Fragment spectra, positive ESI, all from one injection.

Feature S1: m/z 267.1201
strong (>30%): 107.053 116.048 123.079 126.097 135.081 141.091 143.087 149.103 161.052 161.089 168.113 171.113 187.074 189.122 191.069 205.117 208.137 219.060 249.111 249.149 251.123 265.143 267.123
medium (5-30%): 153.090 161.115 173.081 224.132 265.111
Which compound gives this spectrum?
Best ion formula, uncertain: C14H19O5+. This scan alone may not settle the call. Eluted at 2.8 min.

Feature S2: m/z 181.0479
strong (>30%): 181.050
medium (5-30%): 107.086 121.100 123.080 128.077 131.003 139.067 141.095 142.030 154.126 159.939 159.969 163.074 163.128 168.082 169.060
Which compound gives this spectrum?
Best ion formula, uncertain: C9H9O4+. This scan alone may not settle the call. Much of the strong signal is not assigned to this ion. Eluted at 2.9 min.

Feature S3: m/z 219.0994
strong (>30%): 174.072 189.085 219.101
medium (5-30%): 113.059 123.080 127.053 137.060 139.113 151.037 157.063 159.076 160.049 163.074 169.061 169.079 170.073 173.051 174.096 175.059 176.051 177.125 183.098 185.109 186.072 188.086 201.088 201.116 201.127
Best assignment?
Best ion formula, uncertain: C13H15O3+. This scan alone may not settle the call. Much of the strong signal is not assigned to this ion. Eluted at 2.8 min.

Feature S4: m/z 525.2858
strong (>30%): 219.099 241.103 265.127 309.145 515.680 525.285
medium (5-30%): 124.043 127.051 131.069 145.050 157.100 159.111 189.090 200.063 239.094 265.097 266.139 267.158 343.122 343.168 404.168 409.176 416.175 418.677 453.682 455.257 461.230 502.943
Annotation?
Best ion formula, uncertain: C22H46NaO12+. Another ion of the same compound would help confirm this. Eluted at 2.8 min.

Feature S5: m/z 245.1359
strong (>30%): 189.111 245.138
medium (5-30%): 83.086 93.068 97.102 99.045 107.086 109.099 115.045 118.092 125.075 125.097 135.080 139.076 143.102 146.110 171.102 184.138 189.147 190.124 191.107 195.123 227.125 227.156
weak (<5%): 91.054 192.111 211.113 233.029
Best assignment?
Best ion formula, uncertain: C12H21O5+. This scan alone may not settle the call. Estimated probability 0.79. Eluted at 2.9 min.
Peak assignments: 83.086 C6H11+; 91.054 C7H7+; 97.102 C7H13+; 99.045 C5H7O2+; 107.086 C8H11+; 125.097 C8H13O+; 135.080 C9H11O+; 139.076 C8H11O2+; 171.102 C9H15O3+ (loss of C3H6O2); 189.111 C9H17O4+ (loss of C3H4O); 189.147 C10H21O3+ (loss of C2O2); 191.107 C12H15O2+ (loss of 3 H2O); 195.123 C8H19O5+ (loss of C4H2); 227.125 C12H19O4+ (loss of H2O); 245.138 C12H21O5+ precursor

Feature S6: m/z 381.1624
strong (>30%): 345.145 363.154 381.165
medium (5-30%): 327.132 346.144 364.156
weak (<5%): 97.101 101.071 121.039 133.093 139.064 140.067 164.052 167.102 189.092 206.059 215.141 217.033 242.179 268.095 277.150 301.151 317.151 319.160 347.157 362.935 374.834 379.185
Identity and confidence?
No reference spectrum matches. Tentative formulas, best first: C13H25N4O9+, score 0.18. Neutral losses: H2O to 363.154, 2 H2O to 345.145, 3 H2O to 327.132. Eluted at 2.8 min.

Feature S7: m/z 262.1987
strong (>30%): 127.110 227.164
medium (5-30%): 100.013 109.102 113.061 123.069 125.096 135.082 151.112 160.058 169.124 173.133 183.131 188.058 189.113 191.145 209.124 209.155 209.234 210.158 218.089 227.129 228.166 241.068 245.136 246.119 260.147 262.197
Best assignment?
Best ion formula, uncertain: C13H28NO4+. This scan alone may not settle the call. Estimated probability 0.74. Eluted at 2.9 min.
Peak assignments: 109.102 C8H13+; 113.061 C6H9O2+; 125.096 C8H13O+; 127.110 C8H15O+; 135.082 C9H11O+; 151.112 C10H15O+; 169.124 C10H17O2+ (loss of C3H11NO2); 173.133 C13H17+ (loss of H11NO4); 189.113 C9H17O4+ (loss of C4H11N); 191.145 C13H19O+ (loss of H9NO3); 209.155 C13H21O2+ (loss of 2 H2O + NH3); 227.164 C13H23O3+ (loss of H2O + NH3)

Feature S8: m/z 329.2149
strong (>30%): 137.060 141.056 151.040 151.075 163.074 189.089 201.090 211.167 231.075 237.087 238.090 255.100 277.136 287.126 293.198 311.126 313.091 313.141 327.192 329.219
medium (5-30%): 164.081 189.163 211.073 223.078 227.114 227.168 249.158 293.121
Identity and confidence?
Best ion formula, uncertain: C15H29N4O4+. This scan alone may not settle the call. Much of the strong signal is not assigned to this ion. Eluted at 2.9 min.

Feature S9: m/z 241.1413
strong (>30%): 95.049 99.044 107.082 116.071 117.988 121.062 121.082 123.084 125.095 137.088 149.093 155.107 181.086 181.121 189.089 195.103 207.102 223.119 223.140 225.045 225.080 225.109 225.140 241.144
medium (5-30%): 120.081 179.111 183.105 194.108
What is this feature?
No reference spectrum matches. No confident formula. Neutral losses: C2H4O2 to 181.121. Eluted at 2.8 min.

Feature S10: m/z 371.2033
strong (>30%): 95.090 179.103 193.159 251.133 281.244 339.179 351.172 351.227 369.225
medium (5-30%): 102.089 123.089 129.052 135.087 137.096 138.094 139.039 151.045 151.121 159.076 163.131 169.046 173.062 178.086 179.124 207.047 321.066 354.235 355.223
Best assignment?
Best ion formula, uncertain: C19H31O7+. This scan alone may not settle the call. Much of the strong signal is not assigned to this ion. Eluted at 2.9 min.

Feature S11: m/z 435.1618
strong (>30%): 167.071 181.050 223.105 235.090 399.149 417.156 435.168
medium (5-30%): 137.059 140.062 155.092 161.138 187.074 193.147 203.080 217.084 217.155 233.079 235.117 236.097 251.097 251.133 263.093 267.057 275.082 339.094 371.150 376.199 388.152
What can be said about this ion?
Best ion formula, uncertain: C22H27O9+. This scan alone may not settle the call. Estimated probability 0.74. Eluted at 2.9 min.
Peak assignments: 137.059 C8H9O2+; 167.071 C9H11O3+; 181.050 C9H9O4+; 187.074 C12H11O2+; 217.084 C13H13O3+; 233.079 C13H13O4+; 235.117 C10H19O6+; 263.093 C14H15O5+; 371.150 C21H23O6+ (loss of CH2O2 + H2O); 417.156 C22H25O8+ (loss of H2O); 435.168 C22H27O9+ precursor

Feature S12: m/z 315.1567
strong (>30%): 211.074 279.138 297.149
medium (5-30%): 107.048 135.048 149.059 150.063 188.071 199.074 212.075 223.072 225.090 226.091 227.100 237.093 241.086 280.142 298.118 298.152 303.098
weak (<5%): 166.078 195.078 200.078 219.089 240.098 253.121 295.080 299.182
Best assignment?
Tentatively Oc1ccc2cc1Oc1ccc(cc1)CCC(O)CC(O)CC2 or a related isomer (C19H22O4, [M+H]+). Estimated probability 0.51. Eluted at 2.8 min.
Possible structures for C19H22O4 [M+H]+ (probability): 0.32 Oc1ccc2cc1Oc1ccc(cc1)CCC(O)CC(O)CC2; 0.04 Oc1ccc2cc1Oc1ccc(cc1)CCCCC(O)C(O)C2 (in silico); 0.04 Oc1ccc2cc1Oc1ccc(cc1)C(O)CCCC(O)CC2; 0.03 Oc1ccc2cc1Oc1ccc(cc1)C(O)CC(O)CCCC2; 0.57 none of these
Peak assignments: 107.048 C7H7O+; 149.059 C9H9O2+; 195.078 C14H11O+; 199.074 C13H11O2+; 211.074 C14H11O2+; 225.090 C15H13O2+ (loss of C4H10O2); 237.093 C16H13O2+ (loss of C3H10O2); 241.086 C15H13O3+ (loss of C4H10O); 253.121 C17H17O2+ (loss of C2H6O2); 279.138 C19H19O2+ (loss of 2 H2O); 297.149 C19H21O3+ (loss of H2O)

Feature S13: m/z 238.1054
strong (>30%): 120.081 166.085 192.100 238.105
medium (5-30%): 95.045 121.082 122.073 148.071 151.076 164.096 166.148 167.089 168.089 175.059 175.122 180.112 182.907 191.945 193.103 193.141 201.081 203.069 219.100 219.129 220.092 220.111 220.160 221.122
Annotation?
C12H16NO4+; most likely C12H15NO4 as [M+H]+. No structure assigned. This scan alone may not settle the call. Estimated probability 0.91. Eluted at 2.8 min.
Possible structures for C12H15NO4 [M+H]+ (probability): 0.39 N-lactoyl-phenylalanine, CC(O)C(=O)NC(Cc1ccccc1)C(=O)O; 0.08 3-hydroxypropionyl phenylalanine, O=C(CCO)NC(Cc1ccccc1)C(=O)O; 0.03 2-[(2-methoxyacetyl)amino]-3-phenylpropanoic acid, COCC(=O)NC(Cc1ccccc1)C(=O)O; 0.50 none of these
Peak assignments: 120.081 C8H10N+; 151.076 C9H11O2+ (loss of C3H5NO2); 166.085 C9H12NO2+ (loss of C3H4O2); 192.100 C11H14NO2+ (loss of CH2O2); 203.069 C12H11O3+ (loss of H2O + NH3); 238.105 C12H16NO4+ precursor

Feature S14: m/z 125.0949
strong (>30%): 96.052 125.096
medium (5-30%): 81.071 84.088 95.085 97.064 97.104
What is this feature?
Best ion formula, uncertain: C8H13O+. This scan alone may not settle the call. Eluted at 2.7 min.

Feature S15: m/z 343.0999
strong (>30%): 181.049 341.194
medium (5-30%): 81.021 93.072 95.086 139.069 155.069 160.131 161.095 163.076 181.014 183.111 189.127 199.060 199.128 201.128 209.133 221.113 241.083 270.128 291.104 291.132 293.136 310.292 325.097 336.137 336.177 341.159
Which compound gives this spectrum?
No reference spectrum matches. No confident formula. Neutral losses: C6H10O5 to 181.049. By mass alone: 95.086 C7H11+, 93.072 C7H9+. Eluted at 2.8 min.

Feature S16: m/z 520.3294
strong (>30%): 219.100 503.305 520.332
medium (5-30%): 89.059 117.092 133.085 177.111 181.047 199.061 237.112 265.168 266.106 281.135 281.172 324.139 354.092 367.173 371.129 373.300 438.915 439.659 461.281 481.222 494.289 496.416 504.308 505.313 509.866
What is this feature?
Likely undecaethylene glycol, OCCOCCOCCOCCOCCOCCOCCOCCOCCOCCOCCO (C22H46O12, [M+NH4]+). Estimated probability 0.83. Eluted at 2.8 min.
Possible structures for C22H46O12 [M+NH4]+ (probability): 0.83 undecaethylene glycol, OCCOCCOCCOCCOCCOCCOCCOCCOCCOCCOCCO; 0.17 none of these
Peak assignments: 89.059 C4H9O2+ (*CCOCCO); 117.092 C6H13O2+; 133.085 C6H13O3+ (*CCOCCOCCO); 177.111 C8H17O4+ (*CCOCCOCCOCCO); 199.061 C9H11O5+; 219.100 C13H15O3+; 237.112 C13H17O4+; 281.172 C16H25O4+; 503.305 C22H47O12+ (loss of NH3); 520.332 C22H50NO12+ precursor

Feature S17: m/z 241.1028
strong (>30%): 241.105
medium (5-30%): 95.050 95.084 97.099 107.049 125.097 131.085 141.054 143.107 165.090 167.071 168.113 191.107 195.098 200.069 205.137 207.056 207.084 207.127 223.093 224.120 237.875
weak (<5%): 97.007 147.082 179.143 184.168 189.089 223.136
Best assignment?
Best ion formula, uncertain: C10H18NaO5+. Another ion of the same compound would help confirm this. Estimated probability 0.62. Eluted at 2.9 min.
Peak assignments: 95.050 C6H7O+; 107.049 C7H7O+; 125.097 C8H13O+; 143.107 C8H15O2+ (loss of C2H3NaO3); 147.082 C10H11O+ (loss of H7NaO4); 167.071 C9H11O3+ (loss of CH7NaO2); 195.098 C9H16NaO3+ (loss of CH2O2); 223.093 C10H16NaO4+ (loss of H2O); 241.105 C10H18NaO5+ precursor

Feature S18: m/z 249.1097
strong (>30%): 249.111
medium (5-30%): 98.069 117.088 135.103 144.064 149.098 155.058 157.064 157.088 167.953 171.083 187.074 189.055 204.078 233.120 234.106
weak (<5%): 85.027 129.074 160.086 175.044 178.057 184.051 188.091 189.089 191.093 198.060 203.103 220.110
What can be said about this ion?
Best ion formula, uncertain: C14H17O4+. This scan alone may not settle the call. Eluted at 2.9 min.

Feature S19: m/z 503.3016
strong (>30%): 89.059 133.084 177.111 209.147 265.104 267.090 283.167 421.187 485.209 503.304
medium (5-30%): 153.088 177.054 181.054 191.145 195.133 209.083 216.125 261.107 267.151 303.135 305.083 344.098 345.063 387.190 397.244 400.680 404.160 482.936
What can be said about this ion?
Best ion formula, uncertain: C22H47O12+. This scan alone may not settle the call. Much of the strong signal is not assigned to this ion. Eluted at 2.8 min.

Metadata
Organism or sample type: Homo sapiens
MS platform: maXis
Study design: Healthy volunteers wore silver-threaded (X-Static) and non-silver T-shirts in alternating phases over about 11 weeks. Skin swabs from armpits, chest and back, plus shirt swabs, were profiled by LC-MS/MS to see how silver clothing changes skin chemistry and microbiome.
Sample: clinical group: healthy; time: Week 3; material: skin swab, upper back; method: reverse phase C18, positive ESI, Maxis Impact II
Study: Lululemon clothes study
